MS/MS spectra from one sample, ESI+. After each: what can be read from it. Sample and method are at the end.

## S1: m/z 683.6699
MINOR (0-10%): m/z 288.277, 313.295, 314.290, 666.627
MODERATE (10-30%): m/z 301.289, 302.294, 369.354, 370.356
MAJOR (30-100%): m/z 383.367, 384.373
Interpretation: Ranked ion formulas (unconfirmed): C47H87O2+ 0.80. The first would be C47H86O2 as [M+H]+. Assuming C47H87O2+: peaks explained: 383.367 C28H47+, 369.354 C27H45+, 301.289 C22H37+. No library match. Retention 11.2 min.

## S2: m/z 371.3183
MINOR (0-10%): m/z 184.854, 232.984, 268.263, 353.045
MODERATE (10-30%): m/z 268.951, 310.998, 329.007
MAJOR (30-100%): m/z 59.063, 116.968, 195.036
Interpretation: Best ion formula, uncertain: C22H43O4+. This spectrum alone may not be enough to confirm it. Much of the strong signal is not assigned to this ion. Retention 15.2 min.

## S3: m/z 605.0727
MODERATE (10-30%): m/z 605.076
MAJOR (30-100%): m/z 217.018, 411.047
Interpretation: Ranked ion formulas (unconfirmed): C26H21O17+ 0.48; C21H21N2O19+ 0.10. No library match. Retention 17.6 min.

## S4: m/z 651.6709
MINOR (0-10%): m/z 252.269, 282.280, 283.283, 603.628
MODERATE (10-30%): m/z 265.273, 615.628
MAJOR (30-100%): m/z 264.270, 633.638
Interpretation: Ranked ion formulas (unconfirmed): C42H87N2O2+ 0.08. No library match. Retention 9.0 min.

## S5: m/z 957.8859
MINOR (0-10%): m/z 59.064, 195.035, 578.542, 604.544, 658.593, 659.603 [C43H79O4+], 684.608, 763.612, 940.959
MAJOR (30-100%): m/z 957.885 [C62H117O6+ (precursor)]
Interpretation: C62H117O6+; most likely C62H116O6 as [M+H]+. No structure assigned. (p = 0.81). Retention 11.3 min.

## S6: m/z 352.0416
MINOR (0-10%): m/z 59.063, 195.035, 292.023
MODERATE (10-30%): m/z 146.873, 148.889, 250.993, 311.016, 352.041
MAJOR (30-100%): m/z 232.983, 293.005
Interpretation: Ranked ion formulas (unconfirmed): C14H14N3O4S2+ 0.46. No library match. Retention 17.6 min.

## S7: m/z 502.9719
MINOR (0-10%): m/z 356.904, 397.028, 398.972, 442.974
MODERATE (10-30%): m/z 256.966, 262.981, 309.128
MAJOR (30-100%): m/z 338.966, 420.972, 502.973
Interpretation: Reads as inorganic or metal-containing ion. (p = 0.80). Retention 17.8 min.

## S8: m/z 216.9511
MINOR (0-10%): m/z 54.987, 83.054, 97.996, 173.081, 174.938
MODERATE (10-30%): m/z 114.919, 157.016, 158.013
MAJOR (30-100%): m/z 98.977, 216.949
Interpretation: Probably not a sample metabolite as such: iron adduct ion, FeC10H6Cl+. (p = 0.62). Retention 18.2 min.

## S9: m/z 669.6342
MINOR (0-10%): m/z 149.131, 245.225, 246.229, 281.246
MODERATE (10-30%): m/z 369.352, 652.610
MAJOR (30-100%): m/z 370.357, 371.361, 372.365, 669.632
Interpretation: Mass differences fit NH3 to 652.610. Ranked ion formulas (unconfirmed): C44H81N2O2+ 0.36. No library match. Retention 10.9 min.

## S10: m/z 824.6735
MINOR (0-10%): m/z 161.133 [C12H17+], 520.510 [C34H66NO2+], 551.411 [C36H55O4+], 575.504 [C37H67O4+], 681.627, 806.742
MODERATE (10-30%): m/z 525.392 [C34H53O4+], 527.406
MAJOR (30-100%): m/z 601.519 [C39H69O4+], 824.675 [C52H90NO6+ (precursor)]
Interpretation: Best ion formula, uncertain: C52H90NO6+. Retention 9.5 min.

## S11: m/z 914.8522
MINOR (0-10%): m/z 593.549 [C38H73O4+]
MODERATE (10-30%): m/z 264.269 [C18H34N+], 601.519 [C39H69O4+], 614.621 [C42H80NO+], 630.617 [C42H80NO2+], 632.630, 907.765
MAJOR (30-100%): m/z 615.535 [C40H71O4+], 617.549 [C40H73O4+], 896.875
Interpretation: Best ion formula, uncertain: C59H112NO5+. This ion alone may not settle the call. (p = 0.85). Retention 10.7 min.

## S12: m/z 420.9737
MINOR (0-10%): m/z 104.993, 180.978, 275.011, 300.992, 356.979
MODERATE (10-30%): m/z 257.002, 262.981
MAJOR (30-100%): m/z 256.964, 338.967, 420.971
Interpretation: Reads as inorganic or metal-containing ion. (p = 0.80). Retention 17.8 min.

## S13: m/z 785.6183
MINOR (0-10%): m/z 59.062, 185.075, 598.484, 672.629, 725.556 [C41H78N2O6P+ (C3H8O lost)], 749.619, 750.626, 750.645, 767.643
MAJOR (30-100%): m/z 184.073 [C5H15NO4P+]
Interpretation: Tentatively the lipid SM 39:3;O3 (C44H85N2O7P, [M+H]+). (p = 0.63). Retention 9.0 min.

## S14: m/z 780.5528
MINOR (0-10%): m/z 146.981 [C2H5NaO4P+], 184.073, 509.449, 575.504, 744.464, 745.629, 763.630
MODERATE (10-30%): m/z 597.484, 721.479 [C39H71NaO8P+ (C3H9N lost)]
MAJOR (30-100%): m/z 780.549 [C42H80NNaO8P+ (precursor)]
Interpretation: Best ion formula, uncertain: C42H80NNaO8P+. This spectrum alone may not be enough to confirm it. (p = 0.56). Retention 14.7 min.

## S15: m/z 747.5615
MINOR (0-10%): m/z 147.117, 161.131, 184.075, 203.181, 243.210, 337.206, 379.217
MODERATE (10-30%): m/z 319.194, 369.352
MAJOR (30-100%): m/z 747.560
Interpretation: Low-mass fragments fit 147.117 C11H15+. Ranked ion formulas (unconfirmed): C40H80N2O8P+ 0.12. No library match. Retention 10.8 min.

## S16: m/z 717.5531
MINOR (0-10%): m/z 59.064, 59.069, 555.472, 620.350, 640.413
MODERATE (10-30%): m/z 313.266
MAJOR (30-100%): m/z 184.073 [C5H15NO4P+], 554.455
Interpretation: Best ion formula, uncertain: C39H78N2O7P+. (p = 0.61). Retention 8.2 min.

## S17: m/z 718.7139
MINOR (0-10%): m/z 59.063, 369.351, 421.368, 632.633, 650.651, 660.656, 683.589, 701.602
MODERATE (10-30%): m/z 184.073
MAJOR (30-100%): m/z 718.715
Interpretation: Mass differences fit C5H8 to 650.651. Formula: undetermined. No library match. Retention 9.1 min.

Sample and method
Source: Homo sapiens
This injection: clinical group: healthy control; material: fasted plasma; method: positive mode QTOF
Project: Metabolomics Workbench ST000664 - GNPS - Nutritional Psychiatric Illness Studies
